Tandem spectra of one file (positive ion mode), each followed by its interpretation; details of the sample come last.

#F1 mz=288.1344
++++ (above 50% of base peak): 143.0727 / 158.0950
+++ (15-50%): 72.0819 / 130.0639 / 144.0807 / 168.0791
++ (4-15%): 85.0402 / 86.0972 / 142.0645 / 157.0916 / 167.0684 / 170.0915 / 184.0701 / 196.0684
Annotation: By mass alone: 144.0807 C10H10N+, 86.0972 C5H12N+, 85.0402 C3H5N2O+. RT 6.7 min.

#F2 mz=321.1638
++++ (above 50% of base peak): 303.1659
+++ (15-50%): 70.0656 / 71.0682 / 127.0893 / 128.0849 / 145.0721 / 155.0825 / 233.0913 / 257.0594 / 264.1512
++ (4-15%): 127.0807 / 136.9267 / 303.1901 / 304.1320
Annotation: Tentative composition C16H22N3O4+. What was isolated is the M+1 isotope of that ion. RT 6.7 min.

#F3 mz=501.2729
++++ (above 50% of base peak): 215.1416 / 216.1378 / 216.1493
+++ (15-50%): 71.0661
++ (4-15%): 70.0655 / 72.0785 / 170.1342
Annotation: Tentatively Adavosertib, C=CCn1c(=O)c2cnc(Nc3ccc(N4CCN(C)CC4)cc3)nc2n1-c1cccc(C(C)(C)O)n1 (C27H32N8O2, [M+H]+). Confidence 0.52. RT 6.7 min.
Peak assignments: 70.0655: C4H8N+; 215.1416: C13H17N3+•; 216.1378: C14H18NO+; 216.1493: C13H18N3+

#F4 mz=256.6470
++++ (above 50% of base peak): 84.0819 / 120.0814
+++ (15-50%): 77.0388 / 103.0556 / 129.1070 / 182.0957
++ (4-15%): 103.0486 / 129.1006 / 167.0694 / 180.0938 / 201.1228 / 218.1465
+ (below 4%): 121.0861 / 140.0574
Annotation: Not annotated. RT 6.7 min.

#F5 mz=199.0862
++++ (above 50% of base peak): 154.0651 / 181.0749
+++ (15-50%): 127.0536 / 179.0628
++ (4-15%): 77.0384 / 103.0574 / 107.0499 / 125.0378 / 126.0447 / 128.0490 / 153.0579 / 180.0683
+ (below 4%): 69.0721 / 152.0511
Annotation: Likely formula C12H10N2O ([M+H]+, ion C12H11N2O+). Confidence 0.93. RT 6.7 min.
Structure candidates for C12H10N2O [M+H]+, most likely first: OCc1nccc2c1[nH]c1ccccc12: 19%; 9H-pyrido[3,4-b]indol-3-ylmethanol, OCc1cc2c(cn1)[nH]c1ccccc12: 12%; other: 69%
Peak assignments: 77.0384: C6H5+ loss of C6H6N2O; 107.0499: C7H7O+ loss of C5H4N2; 127.0536: C10H7+ loss of C2H4N2O; 128.0490: C9H6N+ loss of C3H5NO; 154.0651: C11H8N+ loss of CH3NO; 180.0683: C12H8N2+•

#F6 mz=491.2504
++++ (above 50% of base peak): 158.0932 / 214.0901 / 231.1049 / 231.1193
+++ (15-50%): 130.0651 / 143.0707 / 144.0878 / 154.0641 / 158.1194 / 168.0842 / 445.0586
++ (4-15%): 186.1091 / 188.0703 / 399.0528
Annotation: By mass alone: 143.0707 C7H11O3+, 130.0651 C9H8N+. Often a marker: 130.0651 (indole methylene); isomers are possible. RT 6.8 min.

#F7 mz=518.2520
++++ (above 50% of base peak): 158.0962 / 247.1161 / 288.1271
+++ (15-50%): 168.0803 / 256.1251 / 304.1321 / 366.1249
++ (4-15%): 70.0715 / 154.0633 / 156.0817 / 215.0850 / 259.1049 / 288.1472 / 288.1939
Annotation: By mass alone: 158.0962 C11H12N+, 156.0817 C11H10N+. RT 6.8 min.

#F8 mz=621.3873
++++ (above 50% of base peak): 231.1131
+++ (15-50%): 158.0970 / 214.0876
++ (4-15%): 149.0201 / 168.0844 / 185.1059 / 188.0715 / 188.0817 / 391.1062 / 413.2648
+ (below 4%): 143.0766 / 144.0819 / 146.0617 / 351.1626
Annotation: By mass alone: 158.0970 C11H12N+. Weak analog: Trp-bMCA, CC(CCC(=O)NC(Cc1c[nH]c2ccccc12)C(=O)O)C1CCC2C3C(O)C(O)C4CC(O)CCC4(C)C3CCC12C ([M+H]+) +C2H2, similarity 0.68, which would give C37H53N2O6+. RT 6.8 min.

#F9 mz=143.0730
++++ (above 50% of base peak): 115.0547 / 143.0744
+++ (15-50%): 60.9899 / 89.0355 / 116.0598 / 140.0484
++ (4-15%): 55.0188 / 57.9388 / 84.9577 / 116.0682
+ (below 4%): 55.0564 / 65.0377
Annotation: By mass alone: 115.0547 C9H7+, 55.0188 C3H3O+. RT 6.8 min.

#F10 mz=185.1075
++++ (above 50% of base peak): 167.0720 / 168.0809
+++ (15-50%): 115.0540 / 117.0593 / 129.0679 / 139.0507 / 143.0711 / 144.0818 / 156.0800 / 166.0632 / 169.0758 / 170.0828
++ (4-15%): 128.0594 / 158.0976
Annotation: Neutral losses: NH3 to 168.0809, HCN to 158.0976. By mass alone: 144.0818 C10H10N+, 115.0540 C9H7+. RT 6.8 min.

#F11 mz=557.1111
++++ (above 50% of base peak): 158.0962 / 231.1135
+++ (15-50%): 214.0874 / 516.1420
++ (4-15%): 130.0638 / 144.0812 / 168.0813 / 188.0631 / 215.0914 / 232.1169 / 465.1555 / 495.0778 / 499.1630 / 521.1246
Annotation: By mass alone: 158.0962 C11H12N+, 144.0812 C10H10N+. RT 6.8 min.

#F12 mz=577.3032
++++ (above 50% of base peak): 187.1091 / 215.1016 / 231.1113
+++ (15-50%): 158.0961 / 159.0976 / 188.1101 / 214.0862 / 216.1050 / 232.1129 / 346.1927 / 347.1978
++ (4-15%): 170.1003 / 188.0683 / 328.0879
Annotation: By mass alone: 158.0961 C11H12N+. RT 6.8 min.

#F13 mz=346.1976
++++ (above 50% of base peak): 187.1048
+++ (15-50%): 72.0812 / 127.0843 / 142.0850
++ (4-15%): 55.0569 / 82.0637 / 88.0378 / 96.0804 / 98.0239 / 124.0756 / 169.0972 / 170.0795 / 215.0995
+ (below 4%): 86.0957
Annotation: Composition C15H28N3O6+; not identified further. This scan alone may not settle the call. Some main peaks are unassigned, so the spectrum may be mixed. RT 6.8 min.

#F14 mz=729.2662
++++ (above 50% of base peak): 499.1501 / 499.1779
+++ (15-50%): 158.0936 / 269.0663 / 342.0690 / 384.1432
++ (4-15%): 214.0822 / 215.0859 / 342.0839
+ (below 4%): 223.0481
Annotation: Ranked ion formulas (unconfirmed): C27H45N4O19+, score 0.19. RT 6.8 min.

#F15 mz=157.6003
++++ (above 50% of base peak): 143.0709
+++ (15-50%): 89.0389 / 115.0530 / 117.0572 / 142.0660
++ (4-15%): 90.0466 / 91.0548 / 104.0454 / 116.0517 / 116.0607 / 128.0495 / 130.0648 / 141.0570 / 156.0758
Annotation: No confident match or formula. RT 6.9 min.

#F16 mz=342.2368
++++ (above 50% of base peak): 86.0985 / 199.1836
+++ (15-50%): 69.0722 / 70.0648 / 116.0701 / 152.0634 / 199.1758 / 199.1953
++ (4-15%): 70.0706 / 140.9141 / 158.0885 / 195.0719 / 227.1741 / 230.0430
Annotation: Composition C17H32N3O4+; not identified further. This scan alone may not settle the call. Some main peaks are unassigned, so the spectrum may be mixed. RT 6.9 min.

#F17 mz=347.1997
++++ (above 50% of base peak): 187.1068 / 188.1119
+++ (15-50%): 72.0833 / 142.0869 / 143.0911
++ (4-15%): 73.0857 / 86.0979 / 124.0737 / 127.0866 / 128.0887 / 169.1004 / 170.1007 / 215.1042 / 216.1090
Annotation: Tentative composition C16H31N2O4S+. RT 6.9 min.

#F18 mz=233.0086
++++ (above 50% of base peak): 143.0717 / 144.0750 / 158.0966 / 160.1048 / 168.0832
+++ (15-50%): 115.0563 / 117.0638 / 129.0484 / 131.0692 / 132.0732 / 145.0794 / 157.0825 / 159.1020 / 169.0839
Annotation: Unassigned. RT 6.9 min.

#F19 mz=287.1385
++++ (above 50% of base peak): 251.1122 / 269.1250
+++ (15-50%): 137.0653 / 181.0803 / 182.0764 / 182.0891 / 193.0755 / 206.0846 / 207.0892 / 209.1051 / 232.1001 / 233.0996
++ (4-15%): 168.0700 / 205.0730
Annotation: Likely formula C16H18N2O3 ([M+H]+, ion C16H19N2O3+). RT 6.9 min.

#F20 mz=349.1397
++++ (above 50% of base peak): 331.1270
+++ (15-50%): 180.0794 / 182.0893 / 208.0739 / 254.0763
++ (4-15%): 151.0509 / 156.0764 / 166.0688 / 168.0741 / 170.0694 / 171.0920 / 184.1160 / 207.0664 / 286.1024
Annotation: By mass alone: 171.0920 C11H11N2+, 156.0764 C6H10N3O2+. RT 7.0 min.

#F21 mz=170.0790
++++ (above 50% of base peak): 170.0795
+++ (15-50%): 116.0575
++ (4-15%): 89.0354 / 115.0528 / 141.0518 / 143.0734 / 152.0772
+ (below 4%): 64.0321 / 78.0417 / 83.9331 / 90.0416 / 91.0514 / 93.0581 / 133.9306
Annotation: Composition C11H9N2+; not identified further. What was isolated is the M+1 isotope of that ion. RT 7.0 min.

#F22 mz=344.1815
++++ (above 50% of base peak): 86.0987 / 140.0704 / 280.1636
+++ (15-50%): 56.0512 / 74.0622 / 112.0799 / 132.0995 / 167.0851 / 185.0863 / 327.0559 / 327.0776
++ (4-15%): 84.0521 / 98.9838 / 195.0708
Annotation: Composition C15H26N3O6+; not identified further. This scan alone may not settle the call. Some main peaks are unassigned, so the spectrum may be mixed. RT 7.0 min.

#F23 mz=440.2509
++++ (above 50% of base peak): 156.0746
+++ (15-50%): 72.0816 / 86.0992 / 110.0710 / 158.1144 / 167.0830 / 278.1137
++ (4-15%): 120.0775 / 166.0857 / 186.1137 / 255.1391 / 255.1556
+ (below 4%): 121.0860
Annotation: By mass alone: 110.0710 C5H8N3+, 72.0816 C4H10N+. Often a marker: 110.0710 (histidine immonium); isomers are possible. RT 7.1 min.

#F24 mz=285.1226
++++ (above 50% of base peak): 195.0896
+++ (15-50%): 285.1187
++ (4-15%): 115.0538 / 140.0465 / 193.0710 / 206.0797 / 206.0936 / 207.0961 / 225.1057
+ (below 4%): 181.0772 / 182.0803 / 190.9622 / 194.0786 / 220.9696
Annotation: Likely formula C16H16N2O3 ([M+H]+, ion C16H17N2O3+). Confidence 0.71. RT 7.1 min.
Peak assignments: 115.0538: C9H7+ loss of C7H10N2O3; 140.0465: C7H8O3+•; 195.0896: C10H13NO3+•

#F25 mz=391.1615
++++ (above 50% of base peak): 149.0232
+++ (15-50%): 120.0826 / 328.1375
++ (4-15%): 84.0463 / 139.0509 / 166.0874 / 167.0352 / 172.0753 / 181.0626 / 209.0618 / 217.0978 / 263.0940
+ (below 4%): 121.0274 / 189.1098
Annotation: By mass alone: 166.0874 C9H12NO2+. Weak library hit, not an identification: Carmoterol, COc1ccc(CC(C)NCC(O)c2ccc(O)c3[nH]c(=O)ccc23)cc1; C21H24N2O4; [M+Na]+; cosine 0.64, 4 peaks. RT 7.1 min.

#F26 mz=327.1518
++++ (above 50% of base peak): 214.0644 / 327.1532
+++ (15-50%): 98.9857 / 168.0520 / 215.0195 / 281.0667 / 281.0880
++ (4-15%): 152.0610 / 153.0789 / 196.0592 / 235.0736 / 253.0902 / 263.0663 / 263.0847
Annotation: Composition C13H24N2NaO6+; not identified further. Another ion of the same compound would help confirm this. RT 7.1 min.

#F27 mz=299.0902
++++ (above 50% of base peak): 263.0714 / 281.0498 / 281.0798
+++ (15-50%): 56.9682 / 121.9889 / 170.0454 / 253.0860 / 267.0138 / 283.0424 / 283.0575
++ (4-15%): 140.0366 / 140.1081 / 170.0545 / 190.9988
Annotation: Tentative composition C17H15O5+. RT 7.2 min.

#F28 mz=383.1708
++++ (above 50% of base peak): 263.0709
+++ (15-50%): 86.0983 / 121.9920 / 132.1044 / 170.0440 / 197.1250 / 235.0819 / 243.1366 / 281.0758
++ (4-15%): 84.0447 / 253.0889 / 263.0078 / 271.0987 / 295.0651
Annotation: Tentative composition C20H23N4O4+. Confidence 0.58. RT 7.2 min.
Peak assignments: 84.0447: C4H6NO+; 170.0440: C5H6N4O3+•; 235.0819: C10H11N4O3+ loss of C10H12O; 243.1366: C14H17N3O+•; 253.0889: C19H11N+•; 263.0709: C17H11O3+ loss of C3H12N4O; 271.0987: C17H11N4+ loss of C3H12O4

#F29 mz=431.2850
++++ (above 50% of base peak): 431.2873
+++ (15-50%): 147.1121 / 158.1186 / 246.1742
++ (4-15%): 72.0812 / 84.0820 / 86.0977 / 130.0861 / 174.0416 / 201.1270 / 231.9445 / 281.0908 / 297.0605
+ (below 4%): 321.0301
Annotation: Tentative composition C20H39N4O6+. This scan alone may not settle the call. RT 7.2 min.

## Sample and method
Source given for the study: vinegar
Instrument: Agilent 5977B,  TripleTOF5600
Material: commercial vinegar
Title: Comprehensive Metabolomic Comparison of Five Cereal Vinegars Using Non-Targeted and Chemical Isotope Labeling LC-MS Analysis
